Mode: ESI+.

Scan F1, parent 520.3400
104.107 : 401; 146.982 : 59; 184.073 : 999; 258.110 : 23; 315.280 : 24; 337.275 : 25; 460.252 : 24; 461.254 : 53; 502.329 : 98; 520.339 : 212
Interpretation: Ion C26H51NO7P+, likely [M+H]+ of C26H50NO7P; structure open. Class: Glycerophospholipids. Retention 7.3 min.
Peak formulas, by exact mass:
- 104.107 C5H14NO+
- 184.073 C5H15NO4P+
- 502.329 C26H49NO6P+ (H2O lost)
- 520.339 precursor

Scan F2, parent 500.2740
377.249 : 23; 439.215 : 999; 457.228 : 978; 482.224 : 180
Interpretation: Ion formula C23H44NNaO7P+; adduct and structure open. A better scan would help confirm this. Much of the strong signal is not assigned to this ion. Retention 7.0 min.

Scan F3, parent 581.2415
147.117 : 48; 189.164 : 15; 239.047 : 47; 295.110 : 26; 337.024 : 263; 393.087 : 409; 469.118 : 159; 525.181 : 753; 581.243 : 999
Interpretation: Formula candidates: C29H43O8P2+ (score 0.25, explains 100%). Mass differences fit C4H8 to 525.181. Low-mass fragments fit 147.117 C11H15+. Retention 7.9 min.

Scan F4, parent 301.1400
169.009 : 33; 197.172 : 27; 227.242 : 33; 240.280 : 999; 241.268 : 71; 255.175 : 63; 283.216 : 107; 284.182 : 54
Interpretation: Ion formula C16H22NaO4+; adduct and structure open. This ion alone may not settle the call. Retention 7.0 min.

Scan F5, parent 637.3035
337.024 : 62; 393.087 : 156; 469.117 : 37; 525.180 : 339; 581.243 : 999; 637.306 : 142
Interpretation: Ion formula probably C33H51O8P2+. This ion alone may not settle the call. Retention 8.0 min.
Peak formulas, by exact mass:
- 337.024 C11H15O8P2+
- 393.087 C15H23O8P2+
- 525.180 C25H35O8P2+ (C8H16 lost)
- 581.243 C29H43O8P2+ (C4H8 lost)
- 637.306 precursor

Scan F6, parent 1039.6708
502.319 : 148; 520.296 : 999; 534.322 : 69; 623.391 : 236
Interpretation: Ion formula probably C52H101N2O14P2+. A better scan would help confirm this. Much of the strong signal is not assigned to this ion. Retention 7.0 min.

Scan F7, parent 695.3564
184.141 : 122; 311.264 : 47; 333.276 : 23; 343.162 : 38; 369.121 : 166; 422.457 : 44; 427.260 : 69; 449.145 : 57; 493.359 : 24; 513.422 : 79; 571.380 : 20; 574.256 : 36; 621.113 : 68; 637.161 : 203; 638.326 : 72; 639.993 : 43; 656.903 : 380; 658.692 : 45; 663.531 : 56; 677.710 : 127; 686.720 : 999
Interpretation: Ion formula probably C35H57N2O8P2+. This ion alone may not settle the call. Much of the strong signal is not assigned to this ion. Retention 8.0 min.

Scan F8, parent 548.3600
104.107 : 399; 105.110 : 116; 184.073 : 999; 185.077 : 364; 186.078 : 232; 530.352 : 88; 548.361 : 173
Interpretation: Tentatively the lipid LPC 20:3 (C28H52NO7P, [M+H]+). The selected precursor is its M+2 isotope peak. Retention 7.3 min.

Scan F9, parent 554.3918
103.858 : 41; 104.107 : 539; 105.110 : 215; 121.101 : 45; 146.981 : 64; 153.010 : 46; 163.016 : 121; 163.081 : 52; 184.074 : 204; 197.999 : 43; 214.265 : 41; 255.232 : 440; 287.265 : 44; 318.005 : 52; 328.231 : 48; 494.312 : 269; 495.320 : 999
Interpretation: Ion formula probably C26H57N3O7P+. A better scan would help confirm this. Retention 7.7 min.
Peak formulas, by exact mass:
- 104.107 C5H14NO+
- 121.101 C9H13+
- 163.016 C5H8O4P+
- 184.074 C5H15NO4P+
- 255.232 C16H31O2+
- 495.320 C23H48N2O7P+ (C3H9N lost)

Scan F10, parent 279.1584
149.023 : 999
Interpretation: [M+H]+ of C16H22O4; a weak lead is Dibutyl phthalate, CCCCOC(=O)c1ccccc1C(=O)OCCCC or something close to it. Class: Benzene and substituted derivatives. Retention 7.4 min.
Peak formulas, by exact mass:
- 149.023 C8H5O3+ (C8H18O lost)
Ranked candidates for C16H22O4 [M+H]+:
- Dibutyl phthalate, CCCCOC(=O)c1ccccc1C(=O)OCCCC, p=0.52
- Diisobutyl phthalate, CC(C)COC(=O)c1ccccc1C(=O)OCC(C)C, p=0.07
- MEHP, CCCCC(CC)COC(=O)c1ccccc1C(=O)O, p=0.05
- not listed, p=0.36

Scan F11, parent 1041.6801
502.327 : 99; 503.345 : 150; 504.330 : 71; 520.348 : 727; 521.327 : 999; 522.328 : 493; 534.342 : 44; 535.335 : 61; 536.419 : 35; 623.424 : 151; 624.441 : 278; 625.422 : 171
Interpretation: Ion formula probably C52H101N2O14P2+. The selected precursor is its M+2 isotope peak. Retention 6.8 min.

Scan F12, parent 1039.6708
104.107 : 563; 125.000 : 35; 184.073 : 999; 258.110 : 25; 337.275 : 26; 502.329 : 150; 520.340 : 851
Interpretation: Ion formula probably C52H101N2O14P2+. Class: Glycerophospholipids. Retention 7.0 min.
Peak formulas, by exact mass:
- 104.107 C5H14NO+
- 184.073 C5H15NO4P+
- 502.329 C26H49NO6P+

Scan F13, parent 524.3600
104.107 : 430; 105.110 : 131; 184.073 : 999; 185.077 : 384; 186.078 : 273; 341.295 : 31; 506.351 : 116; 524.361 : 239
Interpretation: Ion formula probably C26H53NO7P+. The selected precursor is its M+2 isotope peak. Retention 7.7 min.

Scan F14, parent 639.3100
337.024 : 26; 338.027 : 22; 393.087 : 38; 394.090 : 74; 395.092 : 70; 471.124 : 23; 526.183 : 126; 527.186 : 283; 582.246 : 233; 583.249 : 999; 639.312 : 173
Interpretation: Formula candidates: C31H47N2O12+ (score 0.12, explains 66%). Mass differences fit C4H8 to 583.249. Retention 8.0 min.

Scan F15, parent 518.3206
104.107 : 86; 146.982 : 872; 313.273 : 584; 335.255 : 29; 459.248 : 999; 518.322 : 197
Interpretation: Tentatively the lipid LPC 16:0 (C24H50NO7P, [M+Na]+). Retention 7.3 min.
Peak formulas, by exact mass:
- 104.107 C5H14NO+
- 146.982 C2H5NaO4P+
- 313.273 C19H37O3+
- 459.248 C21H41NaO7P+ (C3H9N lost)
- 518.322 precursor

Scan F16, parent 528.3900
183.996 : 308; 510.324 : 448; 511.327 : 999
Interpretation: Ion formula probably C29H54NO7+. A better scan would help confirm this. Much of the strong signal is not assigned to this ion. Retention 7.7 min.

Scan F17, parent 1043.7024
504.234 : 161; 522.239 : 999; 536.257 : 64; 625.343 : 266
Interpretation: Ion formula C52H105N2O14P2+; adduct and structure open. A better scan would help confirm this. Much of the strong signal is not assigned to this ion. Retention 7.8 min.

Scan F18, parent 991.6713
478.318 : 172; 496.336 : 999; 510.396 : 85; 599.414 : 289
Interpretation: Ion formula C48H101N2O14P2+; adduct and structure open. A better scan would help confirm this. Retention 7.7 min.

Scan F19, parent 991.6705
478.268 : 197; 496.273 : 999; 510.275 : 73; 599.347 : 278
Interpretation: Ion formula C48H101N2O14P2+; adduct and structure open. A better scan would help confirm this. Retention 7.5 min.
Peak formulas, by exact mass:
- 599.347 C28H57O9P2+

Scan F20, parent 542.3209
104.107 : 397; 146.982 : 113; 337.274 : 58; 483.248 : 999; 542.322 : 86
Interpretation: Ion C26H50NNaO7P+, likely [M+Na]+ of C26H50NO7P; structure open. Class: Glycerophospholipids. Retention 7.1 min.
Peak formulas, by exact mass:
- 104.107 C5H14NO+
- 146.982 C2H5NaO4P+
- 337.274 C21H37O3+
- 483.248 C23H41NaO7P+ (C3H9N lost)
- 542.322 precursor

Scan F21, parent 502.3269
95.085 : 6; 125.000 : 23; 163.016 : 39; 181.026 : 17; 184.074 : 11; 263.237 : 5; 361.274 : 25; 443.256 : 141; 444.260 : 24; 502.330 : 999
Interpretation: Ion formula probably C26H49NO6P+. Retention 6.9 min.
Peak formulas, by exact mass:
- 95.085 C7H11+
- 125.000 C2H6O4P+
- 163.016 C5H8O4P+
- 181.026 C5H10O5P+
- 184.074 C5H15NO4P+
- 361.274 C23H37O3+ (C3H12NO3P lost)
- 443.256 C23H40O6P+ (C3H9N lost)
- 502.330 precursor

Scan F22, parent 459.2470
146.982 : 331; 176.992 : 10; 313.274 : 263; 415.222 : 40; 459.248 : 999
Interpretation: [M+Na]+ of C21H41O7P; a weak lead is C=COP(=O)(O)OCC(O)COC(=O)CCCCCCCCCCCCCCC or something close to it. Class: Glycerophospholipids. Retention 7.6 min.
Peak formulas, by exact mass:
- 146.982 C2H5NaO4P+
- 313.274 C19H37O3+ (C2H4NaO4P lost)
- 415.222 C19H37NaO6P+ (C2H4O lost)
- 459.248 precursor
Ranked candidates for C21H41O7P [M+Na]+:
- C=COP(=O)(O)OCC(O)COC(=O)CCCCCCCCCCCCCCC, p=0.25
- CCCCCCCCCCCCCCCC(=O)OCC(O)COP1(=O)OCCO1 (in silico), p=0.10
- not listed, p=0.65

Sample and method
Organism or sample type: Homo sapiens
Instrument: LTQ Velos ETD
Method: LC-MS/MS lipidomics, positive mode
Clinical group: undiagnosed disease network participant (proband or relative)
Material: blood plasma
Title: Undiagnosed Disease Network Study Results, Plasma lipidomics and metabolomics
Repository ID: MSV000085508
